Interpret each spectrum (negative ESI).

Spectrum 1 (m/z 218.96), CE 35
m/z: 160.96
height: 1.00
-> Ion formula probably C8H5Cl2O3-. Elutes at 53.2 min.

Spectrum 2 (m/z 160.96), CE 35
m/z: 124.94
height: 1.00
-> The ion is C6H3Cl2O-. Possibly formed in the source. Elutes at 52.9 min.

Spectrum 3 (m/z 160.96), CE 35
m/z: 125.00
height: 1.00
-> Ion formula probably C6H3Cl2O-. Possibly formed in the source. Elutes at 53.1 min.

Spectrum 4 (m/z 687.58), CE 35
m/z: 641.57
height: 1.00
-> Likely inorganic or metal-containing ion. This scan alone may not settle the call. Confidence 0.78. Elutes at 52.9 min.

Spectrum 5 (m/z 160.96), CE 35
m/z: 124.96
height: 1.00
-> Ion formula probably C6H3Cl2O-. Possibly formed in the source. Elutes at 53.0 min.

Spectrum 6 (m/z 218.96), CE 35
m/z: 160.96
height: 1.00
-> The ion is C8H5Cl2O3-. This scan alone may not settle the call. Elutes at 52.9 min.

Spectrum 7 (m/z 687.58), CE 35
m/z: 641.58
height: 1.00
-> Likely inorganic or metal-containing ion. This scan alone may not settle the call. Confidence 0.78. Elutes at 53.1 min.

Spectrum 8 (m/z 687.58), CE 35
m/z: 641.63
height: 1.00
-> Likely inorganic or metal-containing ion. This scan alone may not settle the call. Confidence 0.78. Elutes at 53.1 min.

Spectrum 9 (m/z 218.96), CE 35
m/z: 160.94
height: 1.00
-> The ion is C8H5Cl2O3-. This scan alone may not settle the call. Elutes at 53.1 min.

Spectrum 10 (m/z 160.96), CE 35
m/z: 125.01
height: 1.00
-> Ion formula probably C6H3Cl2O-. Possibly formed in the source. Elutes at 53.1 min.

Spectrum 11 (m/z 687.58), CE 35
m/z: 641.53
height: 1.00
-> Likely inorganic or metal-containing ion. This scan alone may not settle the call. Confidence 0.78. Elutes at 52.9 min.

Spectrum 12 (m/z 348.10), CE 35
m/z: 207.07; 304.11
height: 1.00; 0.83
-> [M-H]- of C16H19N3O4S; a weak lead is Ampicillin, CC1(C)SC2C(NC(=O)C(N)c3ccccc3)C(=O)N2C1C(=O)O or something close to it. This scan alone may not settle the call. Confidence 0.68. Elutes at 53.1 min.
Possible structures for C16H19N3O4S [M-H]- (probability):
Ampicillin, CC1(C)SC2C(NC(=O)C(N)c3ccccc3)C(=O)N2C1C(=O)O, p=0.68
Penicillin T, CC1(C)SC2C(NC(=O)Cc3ccc(N)cc3)C(=O)N2C1C(=O)O, p=0.03
other, p=0.29

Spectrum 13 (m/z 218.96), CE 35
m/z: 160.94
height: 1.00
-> Ion formula probably C8H5Cl2O3-. This scan alone may not settle the call. Elutes at 52.9 min.

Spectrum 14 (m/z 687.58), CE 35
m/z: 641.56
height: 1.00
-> Likely inorganic or metal-containing ion. This scan alone may not settle the call. Confidence 0.78. Elutes at 53.2 min.

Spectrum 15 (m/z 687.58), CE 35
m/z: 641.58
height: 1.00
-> Likely inorganic or metal-containing ion. This scan alone may not settle the call. Confidence 0.78. Elutes at 53.2 min.

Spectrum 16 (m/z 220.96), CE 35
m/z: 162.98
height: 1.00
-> Ion formula probably C8H5Cl2O3-. The selected precursor is its M+2 isotope peak. Elutes at 53.0 min.

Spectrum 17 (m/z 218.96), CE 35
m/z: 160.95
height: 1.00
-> The ion is C8H5Cl2O3-. Elutes at 53.0 min.

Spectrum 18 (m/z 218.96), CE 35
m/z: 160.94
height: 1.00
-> The ion is C8H5Cl2O3-. This scan alone may not settle the call. Elutes at 53.1 min.

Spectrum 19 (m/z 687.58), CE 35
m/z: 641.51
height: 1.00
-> Likely inorganic or metal-containing ion. This scan alone may not settle the call. Confidence 0.78. Elutes at 53.0 min.

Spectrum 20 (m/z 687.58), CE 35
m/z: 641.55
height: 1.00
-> Likely inorganic or metal-containing ion. This scan alone may not settle the call. Confidence 0.78. Elutes at 53.0 min.

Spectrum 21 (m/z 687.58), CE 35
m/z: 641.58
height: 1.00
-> Likely inorganic or metal-containing ion. This scan alone may not settle the call. Confidence 0.78. Elutes at 53.0 min.

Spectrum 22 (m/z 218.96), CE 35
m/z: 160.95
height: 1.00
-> Ion formula probably C8H5Cl2O3-. Elutes at 53.1 min.

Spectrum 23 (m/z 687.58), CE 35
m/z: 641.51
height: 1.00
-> Likely inorganic or metal-containing ion. This scan alone may not settle the call. Confidence 0.78. Elutes at 52.9 min.

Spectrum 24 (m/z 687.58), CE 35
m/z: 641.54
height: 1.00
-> Likely inorganic or metal-containing ion. This scan alone may not settle the call. Confidence 0.78. Elutes at 53.2 min.

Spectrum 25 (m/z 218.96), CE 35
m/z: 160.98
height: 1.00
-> Ion formula probably C8H5Cl2O3-. Elutes at 53.0 min.

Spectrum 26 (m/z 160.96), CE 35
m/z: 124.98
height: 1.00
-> Ion formula probably C6H3Cl2O-. Possibly formed in the source. Elutes at 52.9 min.

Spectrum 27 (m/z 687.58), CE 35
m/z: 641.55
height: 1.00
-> Likely inorganic or metal-containing ion. This scan alone may not settle the call. Confidence 0.78. Elutes at 53.1 min.

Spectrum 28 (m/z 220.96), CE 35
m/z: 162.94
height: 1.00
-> The ion is C8H5Cl2O3-. The selected precursor is its M+2 isotope peak. Elutes at 53.1 min.

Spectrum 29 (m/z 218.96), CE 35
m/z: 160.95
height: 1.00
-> Ion formula probably C8H5Cl2O3-. Elutes at 53.2 min.

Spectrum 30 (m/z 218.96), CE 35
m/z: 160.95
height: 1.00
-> The ion is C8H5Cl2O3-. This scan alone may not settle the call. Elutes at 52.9 min.

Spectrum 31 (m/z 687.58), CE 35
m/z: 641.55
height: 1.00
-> Likely inorganic or metal-containing ion. This scan alone may not settle the call. Confidence 0.78. Elutes at 53.2 min.

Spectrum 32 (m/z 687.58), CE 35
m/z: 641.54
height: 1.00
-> Likely inorganic or metal-containing ion. This scan alone may not settle the call. Confidence 0.78. Elutes at 52.9 min.

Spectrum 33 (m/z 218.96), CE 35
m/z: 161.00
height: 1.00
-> The ion is C8H5Cl2O3-. This scan alone may not settle the call. Elutes at 53.0 min.

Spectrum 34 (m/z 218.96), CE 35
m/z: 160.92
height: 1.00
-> Ion formula probably C8H5Cl2O3-. This scan alone may not settle the call. Elutes at 53.0 min.

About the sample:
Listed for the study as a whole: Jatropha curcas, blank sample
MS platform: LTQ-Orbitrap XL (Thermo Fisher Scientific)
Sample: dev stage: stage 4; tissue: fruit; isolate: KDRI2022_SE15_JC0004; organism: Jatropha curcas
Study: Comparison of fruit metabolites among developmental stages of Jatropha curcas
